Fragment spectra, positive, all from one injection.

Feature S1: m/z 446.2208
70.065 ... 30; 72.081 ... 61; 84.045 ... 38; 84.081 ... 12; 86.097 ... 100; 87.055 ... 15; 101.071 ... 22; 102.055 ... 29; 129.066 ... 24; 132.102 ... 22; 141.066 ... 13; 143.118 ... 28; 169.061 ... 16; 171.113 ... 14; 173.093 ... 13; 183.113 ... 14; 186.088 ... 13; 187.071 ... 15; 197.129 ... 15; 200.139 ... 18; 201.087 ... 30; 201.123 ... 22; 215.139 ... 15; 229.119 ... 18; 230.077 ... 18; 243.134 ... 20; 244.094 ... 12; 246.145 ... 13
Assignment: C18H32N5O8+; most likely C18H31N5O8 as [M+H]+. No structure assigned. Estimated probability 0.90. Eluted at 1.1 min.
Annotated peaks: m/z 246.145 C10H20N3O4+; m/z 244.094 C9H14N3O5+; m/z 243.134 C11H19N2O4+; m/z 230.077 C8H12N3O5+; m/z 229.119 C10H17N2O4+; m/z 215.139 C10H19N2O3+; m/z 201.123 C9H17N2O3+; m/z 201.087 C8H13N2O4+; m/z 200.139 C9H18N3O2+; m/z 197.129 C10H17N2O2+; m/z 187.071 C7H11N2O4+; m/z 186.088 C7H12N3O3+; m/z 183.113 C9H15N2O2+; m/z 173.093 C7H13N2O3+; m/z 171.113 C8H15N2O2+; m/z 169.061 C7H9N2O3+; m/z 143.118 C7H15N2O+; m/z 141.066 C6H9N2O2+; m/z 132.102 C6H14NO2+; m/z 129.066 C5H9N2O2+; m/z 102.055 C4H8NO2+; m/z 101.071 C4H9N2O+; m/z 87.055 C3H7N2O+; m/z 86.097 C5H12N+; m/z 84.081 C5H10N+; m/z 84.045 C4H6NO+; m/z 72.081 C4H10N+; m/z 70.065 C4H8N+

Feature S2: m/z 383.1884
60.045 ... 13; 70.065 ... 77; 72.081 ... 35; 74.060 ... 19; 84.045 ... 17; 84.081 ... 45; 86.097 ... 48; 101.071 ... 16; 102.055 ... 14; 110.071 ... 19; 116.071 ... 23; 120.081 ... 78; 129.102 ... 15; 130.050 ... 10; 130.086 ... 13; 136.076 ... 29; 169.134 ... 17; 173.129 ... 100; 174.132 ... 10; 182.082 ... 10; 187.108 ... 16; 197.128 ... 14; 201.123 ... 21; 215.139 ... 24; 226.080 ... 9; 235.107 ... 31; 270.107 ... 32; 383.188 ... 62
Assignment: Best ion formula, uncertain: C15H28N4NaO6+. Another ion of the same compound would help confirm this. Estimated probability 0.65. Eluted at 1.1 min.
Annotated peaks: m/z 383.188 C15H28N4NaO6+ precursor; m/z 270.107 C9H17N3NaO5+; m/z 226.080 C7H13N3NaO4+; m/z 215.139 C10H19N2O3+; m/z 201.123 C9H17N2O3+; m/z 197.128 C10H17N2O2+; m/z 182.082 C9H12NO3+; m/z 173.129 C8H17N2O2+; m/z 169.134 C9H17N2O+; m/z 136.076 C8H10NO+; m/z 130.086 C6H12NO2+; m/z 130.050 C5H8NO3+; m/z 129.102 C6H13N2O+; m/z 116.071 C5H10NO2+; m/z 110.071 C5H8N3+; m/z 102.055 C4H8NO2+; m/z 101.071 C4H9N2O+; m/z 86.097 C5H12N+; m/z 84.081 C5H10N+; m/z 84.045 C4H6NO+; m/z 74.060 C3H8NO+; m/z 72.081 C4H10N+; m/z 70.065 C4H8N+; m/z 60.045 C2H6NO+

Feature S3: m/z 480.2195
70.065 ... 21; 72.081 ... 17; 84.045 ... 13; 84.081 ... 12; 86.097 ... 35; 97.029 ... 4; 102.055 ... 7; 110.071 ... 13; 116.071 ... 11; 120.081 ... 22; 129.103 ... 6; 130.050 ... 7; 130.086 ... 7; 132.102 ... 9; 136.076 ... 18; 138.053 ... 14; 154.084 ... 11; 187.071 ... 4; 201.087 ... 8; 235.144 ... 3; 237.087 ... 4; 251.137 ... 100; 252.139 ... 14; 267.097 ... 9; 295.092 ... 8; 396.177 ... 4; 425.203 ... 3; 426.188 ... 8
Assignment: By mass alone: 130.050 C5H8NO3+, 129.103 C6H13N2O+, 116.071 C5H10NO2+, 102.055 C4H8NO2+, 86.097 C5H12N+, 84.081 C5H10N+, 84.045 C4H6NO+, 72.081 C4H10N+, 70.065 C4H8N+. Eluted at 1.1 min.

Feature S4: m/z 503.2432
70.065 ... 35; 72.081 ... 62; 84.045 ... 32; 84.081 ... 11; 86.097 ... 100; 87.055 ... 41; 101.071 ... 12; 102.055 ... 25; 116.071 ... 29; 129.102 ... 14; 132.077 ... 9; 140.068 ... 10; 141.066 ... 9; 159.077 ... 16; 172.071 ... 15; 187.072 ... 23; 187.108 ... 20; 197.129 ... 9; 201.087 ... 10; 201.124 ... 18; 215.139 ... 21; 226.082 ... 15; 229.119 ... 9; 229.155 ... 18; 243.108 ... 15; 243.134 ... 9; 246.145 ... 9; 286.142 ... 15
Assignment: By mass alone: 141.066 C6H9N2O2+, 116.071 C5H10NO2+, 102.055 C4H8NO2+, 101.071 C4H9N2O+, 87.055 C3H7N2O+, 86.097 C5H12N+, 84.081 C5H10N+, 84.045 C4H6NO+, 72.081 C4H10N+, 70.065 C4H8N+. Eluted at 1.1 min.

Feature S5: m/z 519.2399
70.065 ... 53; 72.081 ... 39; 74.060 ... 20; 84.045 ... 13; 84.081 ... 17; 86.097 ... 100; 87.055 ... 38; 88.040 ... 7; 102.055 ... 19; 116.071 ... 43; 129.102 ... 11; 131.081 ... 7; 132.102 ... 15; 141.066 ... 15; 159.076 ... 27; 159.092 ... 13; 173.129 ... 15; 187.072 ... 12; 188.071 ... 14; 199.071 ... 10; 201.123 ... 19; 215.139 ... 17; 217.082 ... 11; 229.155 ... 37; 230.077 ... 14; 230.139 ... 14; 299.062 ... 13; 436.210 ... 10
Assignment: By mass alone: 159.076 C6H11N2O3+, 131.081 C5H11N2O2+, 116.071 C5H10NO2+, 102.055 C4H8NO2+, 88.040 C3H6NO2+, 87.055 C3H7N2O+, 86.097 C5H12N+, 84.081 C5H10N+, 84.045 C4H6NO+, 74.060 C3H8NO+, 72.081 C4H10N+, 70.065 C4H8N+. Tentative formulas, best first: C19H39N2O14+, score 0.26. Eluted at 1.1 min.

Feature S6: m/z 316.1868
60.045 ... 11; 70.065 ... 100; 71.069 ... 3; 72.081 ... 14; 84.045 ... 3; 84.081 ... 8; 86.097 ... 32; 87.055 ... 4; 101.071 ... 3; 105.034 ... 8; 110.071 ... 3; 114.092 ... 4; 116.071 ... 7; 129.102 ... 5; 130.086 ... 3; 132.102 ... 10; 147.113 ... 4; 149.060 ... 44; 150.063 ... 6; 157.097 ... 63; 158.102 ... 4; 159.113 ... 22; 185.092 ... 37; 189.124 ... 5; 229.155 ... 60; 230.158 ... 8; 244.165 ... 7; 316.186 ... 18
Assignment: [M+H]+ of C14H25N3O5; a weak lead is Ser-Pro-Ile, CCC(C)C(NC(=O)C1CCCN1C(=O)C(N)CO)C(=O)O or something close to it. Estimated probability 0.53. Eluted at 1.1 min.
Annotated peaks: m/z 316.186 C14H26N3O5+ precursor; m/z 244.165 C11H22N3O3+; m/z 229.155 C11H21N2O3+; m/z 189.124 C8H17N2O3+; m/z 185.092 C8H13N2O3+; m/z 159.113 C7H15N2O2+; m/z 157.097 C7H13N2O2+; m/z 149.060 C9H9O2+; m/z 132.102 C6H14NO2+; m/z 129.102 C6H13N2O+; m/z 116.071 C5H10NO2+; m/z 105.034 C7H5O+; m/z 86.097 C5H12N+; m/z 84.081 C5H10N+; m/z 72.081 C4H10N+; m/z 70.065 C4H8N+; m/z 60.045 C2H6NO+
Possible structures for C14H25N3O5 [M+H]+ (probability): Ser-Pro-Ile, CCC(C)C(NC(=O)C1CCCN1C(=O)C(N)CO)C(=O)O (0.53); Ser-Pro-Leu, CC(C)CC(NC(=O)C1CCCN1C(=O)C(N)CO)C(=O)O (0.10); other (0.37)

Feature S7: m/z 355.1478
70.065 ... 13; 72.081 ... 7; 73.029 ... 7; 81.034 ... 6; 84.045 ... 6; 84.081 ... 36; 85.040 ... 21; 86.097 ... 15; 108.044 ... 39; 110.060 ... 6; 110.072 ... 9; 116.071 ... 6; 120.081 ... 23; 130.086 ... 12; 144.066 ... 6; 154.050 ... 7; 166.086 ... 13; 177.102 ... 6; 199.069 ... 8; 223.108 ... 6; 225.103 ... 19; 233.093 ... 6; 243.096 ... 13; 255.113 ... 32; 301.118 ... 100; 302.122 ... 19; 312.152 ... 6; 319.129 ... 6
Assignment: Losses from the precursor: 3 H2O to 301.118. By mass alone: 144.066 C6H10NO3+, 116.071 C5H10NO2+, 86.097 C5H12N+, 85.040 C3H5N2O+, 84.081 C5H10N+, 84.045 C4H6NO+, 73.029 C3H5O2+, 72.081 C4H10N+, 70.065 C4H8N+. Eluted at 1.1 min.

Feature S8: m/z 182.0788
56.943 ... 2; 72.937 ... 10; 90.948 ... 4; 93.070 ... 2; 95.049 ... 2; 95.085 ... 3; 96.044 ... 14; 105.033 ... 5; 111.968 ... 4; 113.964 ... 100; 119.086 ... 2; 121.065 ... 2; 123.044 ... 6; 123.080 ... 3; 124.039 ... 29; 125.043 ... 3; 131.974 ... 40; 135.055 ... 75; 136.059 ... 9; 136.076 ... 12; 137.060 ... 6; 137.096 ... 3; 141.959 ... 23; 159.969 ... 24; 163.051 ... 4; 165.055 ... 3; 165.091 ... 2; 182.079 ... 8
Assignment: Ion formula C7H13NNaO3+; adduct and structure open. Another ion of the same compound would help confirm this. Much of the strong signal is not assigned to this ion. Eluted at 1.2 min.

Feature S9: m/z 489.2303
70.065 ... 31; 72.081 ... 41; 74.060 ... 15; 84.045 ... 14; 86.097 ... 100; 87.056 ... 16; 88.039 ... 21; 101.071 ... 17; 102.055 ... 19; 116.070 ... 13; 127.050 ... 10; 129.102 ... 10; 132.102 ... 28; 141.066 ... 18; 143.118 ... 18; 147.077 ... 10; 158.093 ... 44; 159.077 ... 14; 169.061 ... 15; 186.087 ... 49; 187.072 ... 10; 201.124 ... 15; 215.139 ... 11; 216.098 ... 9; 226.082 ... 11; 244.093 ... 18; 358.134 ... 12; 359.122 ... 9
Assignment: [M+H]+ of C19H32N6O9; a weak lead is CCC(C)C(NC(=O)C(CC(N)=O)NC(=O)C(CCC(=O)O)NC(=O)C(N)CC(N)=O)C(=O)O or something close to it. This scan alone may not settle the call. Estimated probability 0.51. Eluted at 1.2 min.
Annotated peaks: m/z 358.134 C13H20N5O7+; m/z 244.093 C9H14N3O5+; m/z 226.082 C9H12N3O4+; m/z 216.098 C8H14N3O4+; m/z 215.139 C10H19N2O3+; m/z 201.124 C9H17N2O3+; m/z 186.087 C7H12N3O3+; m/z 169.061 C7H9N2O3+; m/z 159.077 C6H11N2O3+; m/z 158.093 C6H12N3O2+; m/z 147.077 C5H11N2O3+; m/z 143.118 C7H15N2O+; m/z 141.066 C6H9N2O2+; m/z 132.102 C6H14NO2+; m/z 129.102 C6H13N2O+; m/z 127.050 C5H7N2O2+; m/z 116.070 C5H10NO2+; m/z 102.055 C4H8NO2+; m/z 101.071 C4H9N2O+; m/z 88.039 C3H6NO2+; m/z 87.056 C3H7N2O+; m/z 86.097 C5H12N+; m/z 84.045 C4H6NO+; m/z 74.060 C3H8NO+; m/z 72.081 C4H10N+; m/z 70.065 C4H8N+
Possible structures for C19H32N6O9 [M+H]+ (probability): CCC(C)C(NC(=O)C(CC(N)=O)NC(=O)C(CCC(=O)O)NC(=O)C(N)CC(N)=O)C(=O)O (0.17); CC(C)CC(NC(=O)C(CC(N)=O)NC(=O)C(CCC(=O)O)NC(=O)C(N)CC(N)=O)C(=O)O (in silico) (0.05); other (0.78)

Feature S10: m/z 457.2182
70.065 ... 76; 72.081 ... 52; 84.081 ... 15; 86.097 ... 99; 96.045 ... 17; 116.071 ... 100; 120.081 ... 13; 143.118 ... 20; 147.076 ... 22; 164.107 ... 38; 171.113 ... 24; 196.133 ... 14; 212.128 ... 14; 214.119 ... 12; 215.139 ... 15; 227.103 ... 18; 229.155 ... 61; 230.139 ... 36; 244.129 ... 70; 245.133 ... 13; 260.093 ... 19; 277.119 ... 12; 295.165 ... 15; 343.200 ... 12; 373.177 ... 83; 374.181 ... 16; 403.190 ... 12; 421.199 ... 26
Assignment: C21H33N2O9+; most likely C21H32N2O9 as [M+H]+. No structure assigned. This scan alone may not settle the call. Estimated probability 0.71. Eluted at 1.2 min.
Annotated peaks: m/z 421.199 C21H29N2O7+; m/z 373.177 C20H25N2O5+; m/z 295.165 C15H23N2O4+; m/z 277.119 C14H17N2O4+; m/z 230.139 C11H20NO4+; m/z 229.155 C11H21N2O3+; m/z 227.103 C10H15N2O4+; m/z 215.139 C10H19N2O3+; m/z 212.128 C11H18NO3+; m/z 196.133 C11H18NO2+; m/z 171.113 C8H15N2O2+; m/z 164.107 C10H14NO+; m/z 147.076 C5H11N2O3+; m/z 143.118 C7H15N2O+; m/z 116.071 C5H10NO2+; m/z 96.045 C5H6NO+; m/z 86.097 C5H12N+; m/z 84.081 C5H10N+; m/z 72.081 C4H10N+; m/z 70.065 C4H8N+

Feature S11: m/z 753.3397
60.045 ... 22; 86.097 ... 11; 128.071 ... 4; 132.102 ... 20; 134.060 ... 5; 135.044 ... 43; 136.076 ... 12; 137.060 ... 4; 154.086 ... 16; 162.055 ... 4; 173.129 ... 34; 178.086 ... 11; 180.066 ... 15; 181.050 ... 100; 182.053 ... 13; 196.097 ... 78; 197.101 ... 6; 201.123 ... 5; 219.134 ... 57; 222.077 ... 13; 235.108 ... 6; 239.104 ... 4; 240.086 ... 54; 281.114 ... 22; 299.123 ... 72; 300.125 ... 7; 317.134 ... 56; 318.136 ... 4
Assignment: By mass alone: 86.097 C5H12N+, 60.045 C2H6NO+. Eluted at 1.2 min.

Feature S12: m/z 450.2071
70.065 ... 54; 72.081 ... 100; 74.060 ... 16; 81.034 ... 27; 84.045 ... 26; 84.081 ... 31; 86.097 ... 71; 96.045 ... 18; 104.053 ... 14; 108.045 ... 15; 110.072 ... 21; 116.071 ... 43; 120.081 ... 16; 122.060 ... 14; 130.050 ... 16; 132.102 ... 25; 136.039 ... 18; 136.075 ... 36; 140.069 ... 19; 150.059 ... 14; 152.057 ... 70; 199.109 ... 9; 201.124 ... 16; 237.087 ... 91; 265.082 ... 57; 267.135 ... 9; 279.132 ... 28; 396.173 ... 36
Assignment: By mass alone: 130.050 C5H8NO3+, 116.071 C5H10NO2+, 86.097 C5H12N+, 84.081 C5H10N+, 84.045 C4H6NO+, 74.060 C3H8NO+, 72.081 C4H10N+, 70.065 C4H8N+. Eluted at 1.2 min.

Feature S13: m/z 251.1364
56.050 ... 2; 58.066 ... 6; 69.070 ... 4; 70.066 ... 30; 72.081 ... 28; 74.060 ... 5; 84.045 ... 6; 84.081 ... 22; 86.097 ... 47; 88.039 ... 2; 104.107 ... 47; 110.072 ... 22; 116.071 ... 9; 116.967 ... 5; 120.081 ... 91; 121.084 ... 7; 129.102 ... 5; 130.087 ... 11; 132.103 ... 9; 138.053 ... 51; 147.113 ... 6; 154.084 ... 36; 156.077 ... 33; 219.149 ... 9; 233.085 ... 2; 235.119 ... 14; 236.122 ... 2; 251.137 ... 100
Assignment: C11H20N2NaO3+; most likely C11H20N2O3 as [M+Na]+. No structure assigned. Class: Carboxylic acids and derivatives. This scan alone may not settle the call. Estimated probability 0.72. Eluted at 1.2 min.
Annotated peaks: m/z 251.137 C11H20N2NaO3+ precursor; m/z 154.084 C6H13NNaO2+; m/z 147.113 C6H15N2O2+; m/z 138.053 C5H9NNaO2+; m/z 132.103 C6H14NO2+; m/z 130.087 C6H12NO2+; m/z 129.102 C6H13N2O+; m/z 116.071 C5H10NO2+; m/z 104.107 C5H14NO+; m/z 86.097 C5H12N+; m/z 84.081 C5H10N+; m/z 84.045 C4H6NO+; m/z 74.060 C3H8NO+; m/z 72.081 C4H10N+; m/z 70.066 C4H8N+; m/z 69.070 C5H9+; m/z 58.066 C3H8N+

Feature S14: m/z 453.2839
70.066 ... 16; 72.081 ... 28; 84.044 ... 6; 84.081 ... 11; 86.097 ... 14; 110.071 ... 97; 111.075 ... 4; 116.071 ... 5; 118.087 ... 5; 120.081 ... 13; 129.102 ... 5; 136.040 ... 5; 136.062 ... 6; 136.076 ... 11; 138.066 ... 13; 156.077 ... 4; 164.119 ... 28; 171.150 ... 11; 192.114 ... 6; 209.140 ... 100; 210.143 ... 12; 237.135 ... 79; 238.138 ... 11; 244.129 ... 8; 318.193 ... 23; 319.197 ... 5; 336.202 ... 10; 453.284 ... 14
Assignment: C21H37N6O5+; most likely C21H36N6O5 as [M+H]+. No structure assigned. Estimated probability 0.89. Eluted at 1.2 min.
Annotated peaks: m/z 453.284 C21H37N6O5+ precursor; m/z 336.202 C16H26N5O3+; m/z 318.193 C16H24N5O2+; m/z 244.129 C10H18N3O4+; m/z 237.135 C11H17N4O2+; m/z 209.140 C10H17N4O+; m/z 192.114 C10H14N3O+; m/z 171.150 C9H19N2O+; m/z 164.119 C9H14N3+; m/z 156.077 C6H10N3O2+; m/z 138.066 C6H8N3O+; m/z 136.076 C8H10NO+; m/z 136.062 C5H6N5+; m/z 136.040 C7H6NO2+; m/z 129.102 C6H13N2O+; m/z 118.087 C5H12NO2+; m/z 116.071 C5H10NO2+; m/z 110.071 C5H8N3+; m/z 86.097 C5H12N+; m/z 84.081 C5H10N+; m/z 84.044 C4H6NO+; m/z 72.081 C4H10N+; m/z 70.066 C4H8N+
Possible structures for C21H36N6O5 [M+H]+ (probability): CC(C)C(NC(=O)C(NC(=O)C(NC(=O)C(N)Cc1cnc[nH]1)C(C)C)C(C)C)C(=O)O (in silico) (0.16); other (0.84)

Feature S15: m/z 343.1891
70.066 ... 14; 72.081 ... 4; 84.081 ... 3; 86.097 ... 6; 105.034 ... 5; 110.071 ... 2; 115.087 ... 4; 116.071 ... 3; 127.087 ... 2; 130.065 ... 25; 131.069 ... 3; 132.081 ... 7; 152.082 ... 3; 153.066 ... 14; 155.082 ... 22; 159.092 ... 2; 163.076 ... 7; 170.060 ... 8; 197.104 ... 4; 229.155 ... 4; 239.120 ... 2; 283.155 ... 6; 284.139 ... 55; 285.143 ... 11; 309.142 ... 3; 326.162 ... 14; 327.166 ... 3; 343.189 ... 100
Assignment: [M+H]+ of C17H22N6O2; a weak lead is NC(N)=NCCCC1NC(=O)C(Cc2c[nH]c3ccccc23)NC1=O or something close to it. Class: Indoles and derivatives. Estimated probability 0.53. Eluted at 1.2 min.
Annotated peaks: m/z 343.189 C17H23N6O2+ precursor; m/z 326.162 C17H20N5O2+; m/z 284.139 C16H18N3O2+; m/z 283.155 C16H19N4O+; m/z 197.104 C8H13N4O2+; m/z 170.060 C11H8NO+; m/z 163.076 C10H11O2+; m/z 155.082 C7H11N2O2+; m/z 153.066 C7H9N2O2+; m/z 152.082 C7H10N3O+; m/z 132.081 C9H10N+; m/z 130.065 C9H8N+; m/z 116.071 C5H10NO2+; m/z 115.087 C5H11N2O+; m/z 110.071 C5H8N3+; m/z 105.034 C7H5O+; m/z 86.097 C5H12N+; m/z 84.081 C5H10N+; m/z 72.081 C4H10N+; m/z 70.066 C4H8N+
Possible structures for C17H22N6O2 [M+H]+ (probability): NC(N)=NCCCC1NC(=O)C(Cc2c[nH]c3ccccc23)NC1=O (0.53); other (0.47)

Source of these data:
Organism or sample type: Mus musculus
Mass spectrometer: Q Exactive
Material: feces
Strain: C57BL/6N
Method: C18 UHPLC, Q Exactive, positive mode
Project: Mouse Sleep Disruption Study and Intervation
